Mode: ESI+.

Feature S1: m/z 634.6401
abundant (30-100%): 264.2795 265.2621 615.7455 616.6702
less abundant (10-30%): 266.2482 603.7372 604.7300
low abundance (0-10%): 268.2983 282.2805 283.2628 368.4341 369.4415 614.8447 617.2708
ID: Best ion formula, uncertain: C42H82NO2+. What was isolated is the M+2 isotope of that ion. Eluted at 3896 s.

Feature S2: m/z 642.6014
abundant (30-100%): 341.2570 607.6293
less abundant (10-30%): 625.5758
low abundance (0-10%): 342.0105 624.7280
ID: Ion formula C39H80NO5+; adduct and structure open. Eluted at 3864 s.

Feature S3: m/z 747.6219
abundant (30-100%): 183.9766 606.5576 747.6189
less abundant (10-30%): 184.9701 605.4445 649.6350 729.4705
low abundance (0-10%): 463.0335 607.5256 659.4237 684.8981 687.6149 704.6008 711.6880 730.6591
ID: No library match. Ranked ion formulas (unconfirmed): C43H88O7P+ (score 0.17, explains 43%). Eluted at 3773 s.

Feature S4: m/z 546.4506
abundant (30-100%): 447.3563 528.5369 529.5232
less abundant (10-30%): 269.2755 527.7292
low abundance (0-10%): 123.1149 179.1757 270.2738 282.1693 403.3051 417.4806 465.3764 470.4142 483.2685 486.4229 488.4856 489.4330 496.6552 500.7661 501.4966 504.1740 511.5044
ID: Best ion formula, uncertain: C34H60NO4+. Some main peaks are unassigned, so the spectrum may be mixed. Eluted at 3815 s.

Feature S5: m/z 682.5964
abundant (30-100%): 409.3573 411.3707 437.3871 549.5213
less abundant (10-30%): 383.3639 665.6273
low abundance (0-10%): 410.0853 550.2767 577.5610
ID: Ion formula C41H80NO6+; adduct and structure open. Likely class: Glycerolipids. This scan alone may not settle the call. Estimated probability 0.97. Eluted at 3836 s.
Peak assignments: 549.5213: C36H69O3+

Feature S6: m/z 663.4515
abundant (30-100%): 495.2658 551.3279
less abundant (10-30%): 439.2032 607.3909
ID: [M+H]+ of C42H63O4P, probably Tris(2,4-di-tert-butylphenyl)phosphate, CC(C)(C)c1ccc(OP(=O)(Oc2ccc(C(C)(C)C)cc2C(C)(C)C)Oc2ccc(C(C)(C)C)cc2C(C)(C)C)c(C(C)(C)C)c1. Likely class: Organic phosphoric acids and derivatives. Estimated probability 0.80. Eluted at 3879 s.
Peak assignments: 439.2032: C26H32O4P+ | 495.2658: C30H40O4P+ | 551.3279: C34H48O4P+ | 607.3909: C38H56O4P+ (loss of C4H8)
Ranked candidates for C42H63O4P [M+H]+: Tris(2,4-di-tert-butylphenyl)phosphate, CC(C)(C)c1ccc(OP(=O)(Oc2ccc(C(C)(C)C)cc2C(C)(C)C)Oc2ccc(C(C)(C)C)cc2C(C)(C)C)c(C(C)(C)C)c1 (0.80) | tris(3,5-ditert-butylphenyl) phosphate, CC(C)(C)c1cc(OP(=O)(Oc2cc(C(C)(C)C)cc(C(C)(C)C)c2)Oc2cc(C(C)(C)C)cc(C(C)(C)C)c2)cc(C(C)(C)C)c1 (0.04) | not listed (0.16)

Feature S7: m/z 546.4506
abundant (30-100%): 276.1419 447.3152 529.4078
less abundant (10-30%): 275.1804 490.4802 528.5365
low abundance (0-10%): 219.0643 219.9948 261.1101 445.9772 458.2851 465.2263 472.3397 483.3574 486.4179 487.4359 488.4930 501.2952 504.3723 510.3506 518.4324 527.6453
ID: Ion formula C34H60NO4+; adduct and structure open. This scan alone may not settle the call. Eluted at 3874 s.

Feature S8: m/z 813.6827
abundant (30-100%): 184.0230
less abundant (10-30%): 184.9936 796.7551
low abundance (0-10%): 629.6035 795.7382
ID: Best ion formula, uncertain: C47H94N2O6P+. Another ion of the same compound would help confirm this. Eluted at 3777 s.

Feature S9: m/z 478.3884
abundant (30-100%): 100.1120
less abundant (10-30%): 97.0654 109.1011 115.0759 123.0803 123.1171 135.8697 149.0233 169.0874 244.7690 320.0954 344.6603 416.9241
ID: Best ion formula, uncertain: C29H52NO4+. Estimated probability 0.64. Eluted at 3892 s.
Peak assignments: 97.0654: C6H9O+ | 100.1120: C6H14N+ | 109.1011: C8H13+ | 115.0759: C6H11O2+ | 123.0803: C8H11O+ | 123.1171: C9H15+ | 149.0233: C8H5O3+

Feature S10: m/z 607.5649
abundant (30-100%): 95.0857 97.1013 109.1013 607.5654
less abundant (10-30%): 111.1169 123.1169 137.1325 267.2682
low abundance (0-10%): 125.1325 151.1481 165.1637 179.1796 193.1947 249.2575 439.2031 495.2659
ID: Ion formula C39H75O4+; adduct and structure open. Estimated probability 1.00. Eluted at 3866 s.
Peak assignments: 95.0857: C7H11+ | 97.1013: C7H13+ | 109.1013: C8H13+ | 111.1169: C8H15+ | 123.1169: C9H15+ | 125.1325: C9H17+ | 137.1325: C10H17+ | 151.1481: C11H19+ | 249.2575: C18H33+ | 267.2682: C18H35O+ | 607.5654: precursor

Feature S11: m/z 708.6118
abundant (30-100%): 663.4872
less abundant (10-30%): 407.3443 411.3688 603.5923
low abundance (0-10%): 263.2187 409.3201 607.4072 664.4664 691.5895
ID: Ion formula C43H82NO6+; adduct and structure open. This scan alone may not settle the call. Some main peaks are unassigned, so the spectrum may be mixed. Eluted at 3890 s.

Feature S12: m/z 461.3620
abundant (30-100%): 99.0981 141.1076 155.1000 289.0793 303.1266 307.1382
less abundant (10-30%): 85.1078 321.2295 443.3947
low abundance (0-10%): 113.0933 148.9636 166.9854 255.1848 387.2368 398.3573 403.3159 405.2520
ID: Ion formula C29H49O4+; adduct and structure open. This scan alone may not settle the call. Some main peaks are unassigned, so the spectrum may be mixed. Eluted at 3875 s.

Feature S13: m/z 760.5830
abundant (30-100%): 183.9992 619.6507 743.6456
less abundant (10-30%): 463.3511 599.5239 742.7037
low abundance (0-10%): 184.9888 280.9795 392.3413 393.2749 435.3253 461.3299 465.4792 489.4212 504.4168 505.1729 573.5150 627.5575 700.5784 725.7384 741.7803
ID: Ion formula C42H83NO8P+; adduct and structure open. Eluted at 3892 s.

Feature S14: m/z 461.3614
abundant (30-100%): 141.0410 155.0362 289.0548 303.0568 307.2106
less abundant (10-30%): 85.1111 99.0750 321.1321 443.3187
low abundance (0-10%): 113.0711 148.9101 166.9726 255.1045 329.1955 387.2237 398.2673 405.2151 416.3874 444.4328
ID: Ion formula C29H49O4+; adduct and structure open. This scan alone may not settle the call. Some main peaks are unassigned, so the spectrum may be mixed. Eluted at 3810 s.

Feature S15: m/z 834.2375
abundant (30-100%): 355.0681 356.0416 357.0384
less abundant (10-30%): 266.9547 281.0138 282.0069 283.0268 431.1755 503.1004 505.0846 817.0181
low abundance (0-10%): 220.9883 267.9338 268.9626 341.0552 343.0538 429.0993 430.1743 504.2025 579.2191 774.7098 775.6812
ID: Likely siloxane background ion. This scan alone may not settle the call. Estimated probability 0.93. Eluted at 3866 s.

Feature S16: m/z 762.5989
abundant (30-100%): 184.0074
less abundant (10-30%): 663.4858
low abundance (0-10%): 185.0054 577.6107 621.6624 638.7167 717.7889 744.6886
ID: Best ion formula, uncertain: C42H85NO8P+. This scan alone may not settle the call. Estimated probability 0.74. Eluted at 3809 s.

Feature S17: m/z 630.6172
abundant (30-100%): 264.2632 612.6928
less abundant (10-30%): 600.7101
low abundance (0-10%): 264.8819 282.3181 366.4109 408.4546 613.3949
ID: Ion formula C42H80NO2+; adduct and structure open. This scan alone may not settle the call. Some main peaks are unassigned, so the spectrum may be mixed. Eluted at 3772 s.

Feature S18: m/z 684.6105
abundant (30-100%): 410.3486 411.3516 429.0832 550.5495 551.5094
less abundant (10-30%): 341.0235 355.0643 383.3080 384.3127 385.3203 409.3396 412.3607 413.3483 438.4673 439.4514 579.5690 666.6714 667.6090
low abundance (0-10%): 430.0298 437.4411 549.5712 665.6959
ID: Best ion formula, uncertain: C41H82NO6+. Eluted at 3840 s.

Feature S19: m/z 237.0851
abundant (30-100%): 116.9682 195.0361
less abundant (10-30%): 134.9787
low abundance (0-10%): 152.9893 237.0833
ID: Reads as calcium adduct ion (CaC8H21O3S+). Estimated probability 0.93. Eluted at 3842 s.

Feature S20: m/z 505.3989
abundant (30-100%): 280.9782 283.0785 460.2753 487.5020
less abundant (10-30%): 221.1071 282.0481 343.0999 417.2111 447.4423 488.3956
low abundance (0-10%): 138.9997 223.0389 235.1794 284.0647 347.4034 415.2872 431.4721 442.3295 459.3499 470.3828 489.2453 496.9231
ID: Likely siloxane background ion. This scan alone may not settle the call. Estimated probability 0.93. Eluted at 3806 s.

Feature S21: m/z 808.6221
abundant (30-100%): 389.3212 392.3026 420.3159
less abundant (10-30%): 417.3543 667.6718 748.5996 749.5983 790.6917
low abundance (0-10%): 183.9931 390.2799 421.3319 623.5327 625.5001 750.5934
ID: Best ion formula, uncertain: C47H87NO7P+. This scan alone may not settle the call. Estimated probability 0.62. Eluted at 3769 s.
Peak assignments: 389.3212: C29H41+ | 748.5996: C45H83NO5P+ (loss of C2H4O2)

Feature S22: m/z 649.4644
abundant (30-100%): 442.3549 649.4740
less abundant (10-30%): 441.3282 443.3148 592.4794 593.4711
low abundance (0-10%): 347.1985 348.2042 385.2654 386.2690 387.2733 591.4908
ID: Best ion formula, uncertain: C42H64O3P+. What was isolated is the M+2 isotope of that ion. Estimated probability 0.56. Eluted at 3875 s.

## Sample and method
Species: Mus musculus
Acquired on: LTQ Orbitrap Velos Pro
Time: 1 days
Method: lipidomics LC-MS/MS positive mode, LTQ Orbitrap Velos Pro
Material: lung
Project: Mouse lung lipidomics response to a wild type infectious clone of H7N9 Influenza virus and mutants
Tags: omics, lipidomics, H7N9
Accession: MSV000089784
